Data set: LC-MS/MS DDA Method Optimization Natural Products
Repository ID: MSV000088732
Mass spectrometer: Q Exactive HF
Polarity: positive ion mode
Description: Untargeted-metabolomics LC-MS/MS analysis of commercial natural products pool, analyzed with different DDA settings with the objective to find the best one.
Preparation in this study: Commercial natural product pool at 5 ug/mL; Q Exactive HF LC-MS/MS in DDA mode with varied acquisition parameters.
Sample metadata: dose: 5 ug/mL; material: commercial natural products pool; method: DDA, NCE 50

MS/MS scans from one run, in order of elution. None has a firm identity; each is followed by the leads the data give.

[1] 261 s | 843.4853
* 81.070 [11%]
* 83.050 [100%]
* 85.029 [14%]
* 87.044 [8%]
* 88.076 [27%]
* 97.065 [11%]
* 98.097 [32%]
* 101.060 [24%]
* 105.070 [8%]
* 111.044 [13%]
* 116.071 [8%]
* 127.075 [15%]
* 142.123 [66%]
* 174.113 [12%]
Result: Tentative composition C42H71N2O15+.
Annotated peaks: 81.070 = C6H9+; 83.050 = C5H7O+; 85.029 = C4H5O2+; 87.044 = C4H7O2+; 88.076 = C4H10NO+; 97.065 = C6H9O+; 98.097 = C6H12N+; 101.060 = C5H9O2+; 105.070 = C8H9+; 111.044 = C6H7O2+; 116.071 = C5H10NO2+; 127.075 = C7H11O2+; 142.123 = C8H16NO+; 174.113 = C8H16NO3+

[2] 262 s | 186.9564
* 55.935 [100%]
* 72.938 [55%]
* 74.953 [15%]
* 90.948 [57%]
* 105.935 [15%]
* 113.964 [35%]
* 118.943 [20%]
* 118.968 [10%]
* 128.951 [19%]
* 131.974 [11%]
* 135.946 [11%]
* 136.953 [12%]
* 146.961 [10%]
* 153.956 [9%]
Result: Reads as inorganic or metal-containing ion.

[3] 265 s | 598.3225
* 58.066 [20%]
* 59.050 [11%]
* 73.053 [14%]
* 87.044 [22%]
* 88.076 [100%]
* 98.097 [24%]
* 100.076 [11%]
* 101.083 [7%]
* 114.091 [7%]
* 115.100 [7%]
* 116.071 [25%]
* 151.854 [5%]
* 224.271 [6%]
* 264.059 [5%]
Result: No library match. Tentative formulas, best first: C30H48NO11+, score 0.68. Under C30H48NO11+: fragments: 87.044 C4H7O2+, 59.050 C3H7O+.

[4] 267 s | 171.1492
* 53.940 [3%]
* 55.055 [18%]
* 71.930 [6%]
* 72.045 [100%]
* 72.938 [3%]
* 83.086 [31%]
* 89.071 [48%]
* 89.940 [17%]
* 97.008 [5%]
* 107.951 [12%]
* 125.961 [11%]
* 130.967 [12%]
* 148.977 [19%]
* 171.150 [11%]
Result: Ion C9H19N2O+, likely [M+H]+ of C9H18N2O; structure open.
Ranked candidates for C9H18N2O [M+H]+: 0.48 3-Cyclohexyl-1,1-dimethylurea, CN(C)C(=O)NC1CCCCC1; 0.52 none of these
Annotated peaks: 55.055 = C4H7+; 72.045 = C3H6NO+ loss of C6H13N; 83.086 = C6H11+ loss of C3H8N2O; 89.071 = C3H9N2O+ loss of C6H10; 171.150 = precursor

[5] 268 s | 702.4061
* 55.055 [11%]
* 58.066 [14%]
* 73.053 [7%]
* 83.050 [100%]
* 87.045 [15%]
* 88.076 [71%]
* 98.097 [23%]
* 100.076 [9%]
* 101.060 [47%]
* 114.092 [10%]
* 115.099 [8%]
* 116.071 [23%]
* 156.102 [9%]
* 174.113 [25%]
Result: [M+H]+ of C35H59NO13, probably Turimycin, COC1C(O)CC(=O)OC(C)CC=CC=CC(O)C(C)CC(CC=O)C1OC1OC(C)C(OC2CC(C)(O)C(O)C(C)O2)C(N(C)C)C1O.
Ranked candidates for C35H59NO13 [M+H]+: 0.75 Turimycin, COC1C(O)CC(=O)OC(C)CC=CC=CC(O)C(C)CC(CC=O)C1OC1OC(C)C(OC2CC(C)(O)C(O)C(C)O2)C(N(C)C)C1O; 0.04 COC1C(O)CC(=O)OC(C)CC=CC=CC(O)C(C)CC(C(C)=O)C1OC1OC(C)C(OC2CC(C)(O)C(O)C(C)O2)C(N(C)C)C1O; 0.21 none of these
Annotated peaks: 55.055 = C4H7+; 58.066 = C3H8N+; 83.050 = C5H7O+; 87.045 = C4H7O2+; 88.076 = C4H10NO+; 98.097 = C6H12N+; 100.076 = C5H10NO+; 101.060 = C5H9O2+; 114.092 = C6H12NO+; 116.071 = C5H10NO2+; 156.102 = C8H14NO2+; 174.113 = C8H16NO3+

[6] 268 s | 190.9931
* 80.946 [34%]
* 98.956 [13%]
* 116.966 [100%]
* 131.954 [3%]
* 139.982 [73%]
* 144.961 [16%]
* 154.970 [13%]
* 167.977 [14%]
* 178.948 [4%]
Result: Reads as inorganic or metal-containing ion.

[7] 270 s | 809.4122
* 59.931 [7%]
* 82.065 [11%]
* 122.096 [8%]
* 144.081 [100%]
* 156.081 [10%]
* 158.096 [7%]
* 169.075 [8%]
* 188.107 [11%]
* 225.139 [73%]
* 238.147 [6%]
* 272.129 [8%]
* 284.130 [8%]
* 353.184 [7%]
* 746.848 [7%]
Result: Ion C46H57N4O9+, likely [M+H]+ of C46H56N4O9; structure open.
Ranked candidates for C46H56N4O9 [M+H]+: 0.14 Vinepidine, CCC1CC2CN(CCc3c([nH]c4ccccc34)C(C(=O)OC)(c3cc4c(cc3OC)N(C=O)C3C(O)(C(=O)OC)C(OC(C)=O)C5(CC)C=CCN6CCC43C65)C2)C1; 0.13 Leurosine, CCC12CN3CCc4c([nH]c5ccccc45)C(C(=O)OC)(c4cc5c(cc4OC)N(C)C4C(O)(C(=O)OC)C(OC(C)=O)C6(CC)C=CCN7CCC54C76)CC(C3)C1O2; 0.04 CCC1(O)CN2CCc3c([nH]c4ccccc34)C1C(C=C(C(=O)OC)c1cc3c(cc1OC)N(C)C1C(O)(C(=O)OC)C(OC(C)=O)C4(CC)C=CCN5CCC31C54)C2; 0.69 none of these
Annotated peaks: 82.065 = C5H8N+; 122.096 = C8H12N+; 144.081 = C10H10N+; 156.081 = C11H10N+; 158.096 = C11H12N+; 188.107 = C12H14NO+; 225.139 = C15H17N2+; 272.129 = C16H18NO3+

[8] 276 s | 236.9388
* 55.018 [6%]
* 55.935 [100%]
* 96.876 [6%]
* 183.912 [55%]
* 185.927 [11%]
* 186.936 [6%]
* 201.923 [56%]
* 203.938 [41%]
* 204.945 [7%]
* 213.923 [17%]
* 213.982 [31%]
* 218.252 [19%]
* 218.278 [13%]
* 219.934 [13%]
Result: Reads as inorganic or metal-containing ion.

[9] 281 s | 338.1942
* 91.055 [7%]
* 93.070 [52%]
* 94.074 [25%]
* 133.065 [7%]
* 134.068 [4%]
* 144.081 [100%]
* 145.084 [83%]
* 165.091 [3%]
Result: Ion formula C21H25N2O2+; adduct and structure open. Likely class: Ibogan-type alkaloids. What was isolated is the M+1 isotope of that ion.

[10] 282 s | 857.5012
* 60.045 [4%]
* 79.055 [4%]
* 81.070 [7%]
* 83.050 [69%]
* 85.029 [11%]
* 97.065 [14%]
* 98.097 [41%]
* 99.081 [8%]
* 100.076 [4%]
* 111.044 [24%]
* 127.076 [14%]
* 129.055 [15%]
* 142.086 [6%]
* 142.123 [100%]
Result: Tentative composition C43H73N2O15+. Likely class: Organooxygen compounds.
Annotated peaks: 60.045 = C2H6NO+; 81.070 = C6H9+; 83.050 = C5H7O+; 85.029 = C4H5O2+; 97.065 = C6H9O+; 98.097 = C6H12N+; 99.081 = C6H11O+; 111.044 = C6H7O2+; 127.076 = C7H11O2+; 129.055 = C6H9O3+; 142.086 = C7H12NO2+; 142.123 = C8H16NO+

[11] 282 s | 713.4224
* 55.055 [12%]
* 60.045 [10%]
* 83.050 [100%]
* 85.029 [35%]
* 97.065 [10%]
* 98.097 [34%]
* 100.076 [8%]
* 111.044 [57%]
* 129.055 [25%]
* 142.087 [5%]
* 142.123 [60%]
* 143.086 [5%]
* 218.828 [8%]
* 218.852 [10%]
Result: Tentative composition C36H61N2O12+.
Annotated peaks: 55.055 = C4H7+; 60.045 = C2H6NO+; 83.050 = C5H7O+; 85.029 = C4H5O2+; 97.065 = C6H9O+; 98.097 = C6H12N+; 100.076 = C5H10NO+; 111.044 = C6H7O2+; 129.055 = C6H9O3+; 142.087 = C7H12NO2+; 142.123 = C8H16NO+; 143.086 = C11H11+

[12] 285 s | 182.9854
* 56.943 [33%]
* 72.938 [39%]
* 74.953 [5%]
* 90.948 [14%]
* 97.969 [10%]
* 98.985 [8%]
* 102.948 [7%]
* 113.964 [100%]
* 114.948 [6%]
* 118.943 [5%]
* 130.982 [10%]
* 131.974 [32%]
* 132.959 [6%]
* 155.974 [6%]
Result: Reads as inorganic or metal-containing ion.

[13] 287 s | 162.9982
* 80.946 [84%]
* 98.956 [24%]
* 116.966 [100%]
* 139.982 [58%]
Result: Reads as inorganic or metal-containing ion.

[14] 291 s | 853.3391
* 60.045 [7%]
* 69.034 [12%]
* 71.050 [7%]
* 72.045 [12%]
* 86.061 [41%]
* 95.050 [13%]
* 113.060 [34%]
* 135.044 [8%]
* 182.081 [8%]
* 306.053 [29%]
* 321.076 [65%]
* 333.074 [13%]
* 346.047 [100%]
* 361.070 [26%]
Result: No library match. Formula: undetermined. By mass alone: 113.060 C6H9O2+, 95.050 C6H7O+, 86.061 C4H8NO+.

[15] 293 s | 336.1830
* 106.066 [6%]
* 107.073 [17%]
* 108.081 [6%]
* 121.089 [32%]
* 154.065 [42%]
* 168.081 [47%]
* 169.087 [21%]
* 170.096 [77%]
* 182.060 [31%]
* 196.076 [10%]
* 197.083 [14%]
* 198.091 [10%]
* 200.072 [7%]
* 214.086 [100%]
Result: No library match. Formula: undetermined. By mass alone: 170.096 C12H12N+, 108.081 C7H10N+, 106.066 C7H8N+.

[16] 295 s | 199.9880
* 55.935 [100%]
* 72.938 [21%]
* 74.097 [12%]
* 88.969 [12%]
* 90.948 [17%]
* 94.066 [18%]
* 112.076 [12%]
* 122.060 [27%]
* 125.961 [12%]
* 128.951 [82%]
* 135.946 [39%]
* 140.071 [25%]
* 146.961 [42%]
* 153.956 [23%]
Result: Reads as inorganic or metal-containing ion.

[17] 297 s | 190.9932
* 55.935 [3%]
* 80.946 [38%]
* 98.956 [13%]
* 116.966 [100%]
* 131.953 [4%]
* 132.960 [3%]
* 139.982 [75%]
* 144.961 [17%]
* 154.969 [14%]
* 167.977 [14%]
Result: Reads as inorganic or metal-containing ion.

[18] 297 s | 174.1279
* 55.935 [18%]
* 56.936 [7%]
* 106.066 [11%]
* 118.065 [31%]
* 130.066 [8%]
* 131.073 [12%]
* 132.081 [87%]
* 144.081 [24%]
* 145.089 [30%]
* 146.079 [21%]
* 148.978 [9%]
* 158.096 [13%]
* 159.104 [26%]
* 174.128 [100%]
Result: [M+H]+ of C12H15N, probably 2,2,4-Trimethyl-1,2-dihydroquinoline, CC1=CC(C)(C)Nc2ccccc21.
Ranked candidates for C12H15N [M+H]+: 0.88 2,2,4-Trimethyl-1,2-dihydroquinoline, CC1=CC(C)(C)Nc2ccccc21; 0.12 none of these
Annotated peaks: 106.066 = C7H8N+ loss of C5H8; 118.065 = C8H8N+ loss of C4H8; 130.066 = C9H8N+ loss of C3H8; 131.073 = C9H9N+•; 132.081 = C9H10N+ loss of C3H6; 144.081 = C10H10N+ loss of C2H6; 145.089 = C10H11N+•; 158.096 = C11H12N+ loss of CH4; 159.104 = C11H13N+•; 174.128 = precursor

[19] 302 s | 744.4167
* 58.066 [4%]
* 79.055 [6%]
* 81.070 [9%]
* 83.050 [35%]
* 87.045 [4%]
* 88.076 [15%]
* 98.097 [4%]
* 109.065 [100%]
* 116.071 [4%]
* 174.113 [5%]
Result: [M+H]+ of C37H61NO14; best candidate, uncertain: Leucomycin A9, COC1C(O)CC(=O)OC(C)CC=CC=CC(O)C(C)CC(CC=O)C1OC1OC(C)C(OC2CC(C)(O)C(OC(C)=O)C(C)O2)C(N(C)C)C1O.
Ranked candidates for C37H61NO14 [M+H]+: 0.67 Leucomycin A9, COC1C(O)CC(=O)OC(C)CC=CC=CC(O)C(C)CC(CC=O)C1OC1OC(C)C(OC2CC(C)(O)C(OC(C)=O)C(C)O2)C(N(C)C)C1O; 0.04 COC1C(OC(C)=O)CC(=O)OC(C)CC=CC=CC(O)C(C)CC(CC=O)C1OC1OC(C)C(OC2CC(C)(O)C(O)C(C)O2)C(N(C)C)C1O; 0.29 none of these
Annotated peaks: 58.066 = C3H8N+; 79.055 = C6H7+; 81.070 = C6H9+; 83.050 = C5H7O+; 88.076 = C4H10NO+; 98.097 = C6H12N+; 109.065 = C7H9O+; 116.071 = C5H10NO2+; 174.113 = C8H16NO3+

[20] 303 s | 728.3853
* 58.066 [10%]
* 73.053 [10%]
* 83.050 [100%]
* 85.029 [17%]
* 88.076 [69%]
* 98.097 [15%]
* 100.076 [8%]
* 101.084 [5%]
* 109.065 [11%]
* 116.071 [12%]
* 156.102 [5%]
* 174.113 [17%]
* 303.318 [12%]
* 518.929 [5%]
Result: Ion C36H58NO14+, likely [M+H]+ of C36H57NO14; structure open. Likely class: Organooxygen compounds.
Annotated peaks: 58.066 = C3H8N+; 83.050 = C5H7O+; 85.029 = C4H5O2+; 88.076 = C4H10NO+; 98.097 = C6H12N+; 100.076 = C5H10NO+; 109.065 = C7H9O+; 116.071 = C5H10NO2+; 156.102 = C8H14NO2+; 174.113 = C8H16NO3+

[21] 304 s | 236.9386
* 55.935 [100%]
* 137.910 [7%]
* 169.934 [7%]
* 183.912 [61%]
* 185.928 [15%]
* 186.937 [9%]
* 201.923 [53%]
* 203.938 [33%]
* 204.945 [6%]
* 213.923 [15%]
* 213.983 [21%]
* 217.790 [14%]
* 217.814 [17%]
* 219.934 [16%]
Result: Reads as inorganic or metal-containing ion.

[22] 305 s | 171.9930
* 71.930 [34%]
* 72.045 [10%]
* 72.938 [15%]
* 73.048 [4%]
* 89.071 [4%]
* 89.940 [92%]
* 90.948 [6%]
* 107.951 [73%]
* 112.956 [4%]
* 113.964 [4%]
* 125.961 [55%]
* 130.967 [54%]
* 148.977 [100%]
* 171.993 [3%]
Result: Reads as inorganic or metal-containing ion.

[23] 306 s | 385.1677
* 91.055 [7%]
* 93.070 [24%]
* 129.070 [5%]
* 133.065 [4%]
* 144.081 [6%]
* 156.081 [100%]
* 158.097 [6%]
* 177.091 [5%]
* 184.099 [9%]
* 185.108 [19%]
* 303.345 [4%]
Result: Tentative composition C22H26ClN2O2+.
Annotated peaks: 91.055 = C7H7+; 93.070 = C7H9+; 129.070 = C10H9+; 133.065 = C9H9O+; 144.081 = C10H10N+; 156.081 = C11H10N+; 158.097 = C11H12N+; 177.091 = C11H13O2+; 185.108 = C12H13N2+

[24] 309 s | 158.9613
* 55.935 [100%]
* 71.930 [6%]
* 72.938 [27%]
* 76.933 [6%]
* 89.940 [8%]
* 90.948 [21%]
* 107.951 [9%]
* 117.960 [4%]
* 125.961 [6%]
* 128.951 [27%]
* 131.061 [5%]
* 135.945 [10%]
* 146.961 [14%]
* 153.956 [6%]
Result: Reads as inorganic or metal-containing ion.

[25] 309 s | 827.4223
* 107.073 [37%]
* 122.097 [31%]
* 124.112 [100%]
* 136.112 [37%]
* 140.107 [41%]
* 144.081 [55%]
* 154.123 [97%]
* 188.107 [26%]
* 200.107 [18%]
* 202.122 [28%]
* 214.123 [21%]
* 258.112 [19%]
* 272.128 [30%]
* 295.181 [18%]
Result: Tentatively CCC12C=CCN3CCC4(c5cc(C6(C(=O)OC)CC7CN(CCc8c6[nH]c6ccccc86)CC(O)(CCO)C7)c(OC)cc5N(C)C4C(O)(C(=O)OC)C1OC(C)=O)C32 or a related isomer (C46H58N4O10, [M+H]+).
Annotated peaks: 107.073 = C7H9N+•; 122.097 = C8H12N+; 124.112 = C8H14N+; 136.112 = C9H14N+; 140.107 = C8H14NO+; 144.081 = C10H10N+; 154.123 = C9H16NO+; 188.107 = C12H14NO+; 200.107 = C13H14NO+; 202.122 = C13H16NO+; 214.123 = C14H16NO+; 258.112 = C15H16NO3+; 272.128 = C16H18NO3+; 295.181 = C19H23N2O+

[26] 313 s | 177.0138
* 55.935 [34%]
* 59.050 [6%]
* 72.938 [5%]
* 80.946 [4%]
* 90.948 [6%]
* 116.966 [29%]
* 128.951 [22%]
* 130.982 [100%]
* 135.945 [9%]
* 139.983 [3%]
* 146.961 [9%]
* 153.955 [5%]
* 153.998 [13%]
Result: Reads as inorganic or metal-containing ion.

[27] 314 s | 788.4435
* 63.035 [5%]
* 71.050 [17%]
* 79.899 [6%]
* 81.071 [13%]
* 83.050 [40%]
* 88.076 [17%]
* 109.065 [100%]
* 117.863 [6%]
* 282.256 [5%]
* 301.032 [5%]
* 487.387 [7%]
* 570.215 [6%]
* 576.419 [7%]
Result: Tentatively CCCC(=O)OC1C(C)OC(OC2C(C)OC(OC3C(CC=O)CC(C)C(O)C=CCC(C)OC(=O)CC(OC(C)=O)C3OC)C(O)C2N(C)C)CC1(C)O or a related isomer (C39H65NO15, [M+H]+).
Annotated peaks: 71.050 = C4H7O+; 81.071 = C6H9+; 83.050 = C5H7O+; 88.076 = C4H10NO+; 109.065 = C7H9O+

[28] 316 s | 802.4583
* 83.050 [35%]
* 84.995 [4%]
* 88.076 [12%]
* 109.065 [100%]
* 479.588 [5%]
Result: Tentatively COC1C(OC(C)=O)CC(=O)OC(C)CC=CC(O)C(C)CC(CC=O)C1OC1OC(C)C(OC2CC(C)(O)C(OC(=O)CC(C)C)C(C)O2)C(N(C)C)C1O or a related isomer (C40H67NO15, [M+H]+).
Ranked candidates for C40H67NO15 [M+H]+: 0.39 COC1C(OC(C)=O)CC(=O)OC(C)CC=CC(O)C(C)CC(CC=O)C1OC1OC(C)C(OC2CC(C)(O)C(OC(=O)CC(C)C)C(C)O2)C(N(C)C)C1O; 0.04 COC1C(OC(C)=O)CC(=O)OC(C)CCCC(=O)C(C)CC(CC=O)C1OC1OC(C)C(OC2CC(C)(O)C(OC(=O)CC(C)C)C(C)O2)C(N(C)C)C1O; 0.57 none of these
Annotated peaks: 83.050 = C5H7O+; 88.076 = C4H10NO+; 109.065 = C7H9O+

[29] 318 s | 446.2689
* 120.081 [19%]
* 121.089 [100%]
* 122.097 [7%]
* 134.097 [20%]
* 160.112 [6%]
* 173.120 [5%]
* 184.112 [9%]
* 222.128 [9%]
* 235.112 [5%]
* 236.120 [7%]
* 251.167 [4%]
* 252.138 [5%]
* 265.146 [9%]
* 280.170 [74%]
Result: Tentatively CC#CC1(O)OCCC2C3CCC4=CC(=O)CCC4=C3C(c3ccc(N(C)C)cc3)CC21C or a related isomer (C29H35NO3, [M+H]+).
Ranked candidates for C29H35NO3 [M+H]+: 0.15 CN(C)c1ccc(C2CC3(C)C(CCC3(O)C#CCO)C3CCC4=CC(=O)CCC4=C23)cc1; 0.11 CC#CC1(O)CCC2C3CCC4=CC(=O)CCC4=C3C(c3ccc(N(C)C)cc3)OCC21C; 0.05 CC#CC1(O)OCCC2C3CCC4=CC(=O)CCC4=C3C(c3ccc(N(C)C)cc3)CC21C; 0.69 none of these
Annotated peaks: 120.081 = C8H10N+; 121.089 = C8H11N+•; 122.097 = C8H12N+; 134.097 = C9H12N+; 160.112 = C11H14N+; 184.112 = C13H14N+; 222.128 = C16H16N+; 235.112 = C17H15O+; 252.138 = C17H18NO+; 280.170 = C19H22NO+
